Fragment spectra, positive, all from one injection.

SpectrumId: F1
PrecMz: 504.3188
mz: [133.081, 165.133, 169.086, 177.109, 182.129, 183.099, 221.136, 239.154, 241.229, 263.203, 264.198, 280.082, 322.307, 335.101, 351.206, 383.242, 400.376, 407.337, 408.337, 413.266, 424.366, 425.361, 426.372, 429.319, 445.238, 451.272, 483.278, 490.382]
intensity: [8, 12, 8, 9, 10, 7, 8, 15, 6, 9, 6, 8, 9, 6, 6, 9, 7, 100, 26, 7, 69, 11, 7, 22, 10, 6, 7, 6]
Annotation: Ion formula probably C22H50NO9S+. A better scan would help confirm this. Eluted at 5.9 min.

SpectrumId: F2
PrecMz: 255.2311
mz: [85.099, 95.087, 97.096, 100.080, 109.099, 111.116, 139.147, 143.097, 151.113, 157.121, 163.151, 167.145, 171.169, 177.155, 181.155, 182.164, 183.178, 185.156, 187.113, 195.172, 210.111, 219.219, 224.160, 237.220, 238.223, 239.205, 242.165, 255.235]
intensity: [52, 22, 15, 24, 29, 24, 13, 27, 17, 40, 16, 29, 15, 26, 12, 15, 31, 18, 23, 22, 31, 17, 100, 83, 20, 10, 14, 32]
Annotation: Ion formula probably C16H31O2+. Much of the strong signal is not assigned to this ion. Eluted at 5.9 min.

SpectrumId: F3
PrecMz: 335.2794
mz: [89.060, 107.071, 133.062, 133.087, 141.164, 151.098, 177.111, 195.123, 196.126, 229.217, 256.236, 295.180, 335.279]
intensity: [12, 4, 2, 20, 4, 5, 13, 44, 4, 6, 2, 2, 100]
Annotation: [M+H]+ of C18H38O5; a weak lead is 2-[2-[2-(2-decoxyethoxy)ethoxy]ethoxy]ethanol, CCCCCCCCCCOCCOCCOCCOCCO or something close to it. Likely class: Organooxygen compounds. Estimated probability 0.53. Eluted at 5.9 min.
Peaks:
- 107.071 C4H11O3+
- 141.164 C10H21+
- 151.098 C6H15O4+
- 195.123 C8H19O5+
- 229.217 C14H29O2+
- 335.279 precursor
Chance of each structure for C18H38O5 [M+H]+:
- 2-[2-[2-(2-decoxyethoxy)ethoxy]ethoxy]ethanol, CCCCCCCCCCOCCOCCOCCOCCO, p=0.53
- 2-[2-[2-[2-(3-methylnonoxy)ethoxy]ethoxy]ethoxy]ethanol, CCCCCCC(C)CCOCCOCCOCCOCCO, p=0.06
- 2-[2-[2-[2-(2-methylnonoxy)ethoxy]ethoxy]ethoxy]ethanol, CCCCCCCC(C)COCCOCCOCCOCCO, p=0.03
- not listed, p=0.38

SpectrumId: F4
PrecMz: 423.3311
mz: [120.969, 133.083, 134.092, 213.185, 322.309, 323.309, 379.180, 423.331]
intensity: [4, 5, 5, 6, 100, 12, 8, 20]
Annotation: Ion formula probably C22H47O7+. A better scan would help confirm this. Eluted at 6.0 min.

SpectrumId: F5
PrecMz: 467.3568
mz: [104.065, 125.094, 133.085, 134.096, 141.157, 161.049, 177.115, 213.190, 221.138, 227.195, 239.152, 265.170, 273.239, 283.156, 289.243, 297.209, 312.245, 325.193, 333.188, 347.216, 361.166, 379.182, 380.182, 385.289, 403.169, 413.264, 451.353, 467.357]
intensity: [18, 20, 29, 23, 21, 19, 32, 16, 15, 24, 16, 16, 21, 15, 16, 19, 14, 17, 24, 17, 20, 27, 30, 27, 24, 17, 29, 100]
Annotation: Ion formula probably C24H51O8+. A better scan would help confirm this. Much of the strong signal is not assigned to this ion. Eluted at 6.0 min.

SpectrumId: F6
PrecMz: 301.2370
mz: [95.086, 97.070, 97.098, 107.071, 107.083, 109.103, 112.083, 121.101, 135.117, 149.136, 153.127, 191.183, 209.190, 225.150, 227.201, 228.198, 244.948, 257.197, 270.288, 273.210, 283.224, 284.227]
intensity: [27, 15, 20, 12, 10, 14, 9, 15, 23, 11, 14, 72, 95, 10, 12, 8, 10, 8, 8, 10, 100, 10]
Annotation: Composition C17H33O4+; not identified further. A better scan would help confirm this. Eluted at 6.0 min.

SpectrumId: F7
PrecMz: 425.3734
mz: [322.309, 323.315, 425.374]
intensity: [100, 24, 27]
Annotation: [M+H]+ of C25H48N2O3; a weak lead is CCCCCCCCC=CCCCCCCCC(=O)NCCC[N+](C)(C)CC(=O)[O-] or something close to it. Estimated probability 0.69. Eluted at 6.0 min.
Peaks:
- 322.309 C21H40NO+
- 425.374 precursor
Chance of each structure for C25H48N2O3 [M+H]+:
- CCCCCCCCC=CCCCCCCCC(=O)NCCC[N+](C)(C)CC(=O)[O-], p=0.69
- not listed, p=0.31

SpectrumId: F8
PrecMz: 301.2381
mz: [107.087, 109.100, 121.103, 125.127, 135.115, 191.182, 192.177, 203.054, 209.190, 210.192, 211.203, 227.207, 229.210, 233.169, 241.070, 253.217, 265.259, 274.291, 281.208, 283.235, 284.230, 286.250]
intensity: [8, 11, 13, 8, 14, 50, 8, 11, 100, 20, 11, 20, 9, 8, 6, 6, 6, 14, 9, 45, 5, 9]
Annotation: Composition C17H33O4+; not identified further. A better scan would help confirm this. Much of the strong signal is not assigned to this ion. Eluted at 6.0 min.

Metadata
Organism or sample type: Homo sapiens
Acquired on: maXis
Preparation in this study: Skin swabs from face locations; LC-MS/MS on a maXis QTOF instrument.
Sample: material: facial skin swab; treatment: Colgate facial cleanser; time: day 14, 24 hours after use
Dataset: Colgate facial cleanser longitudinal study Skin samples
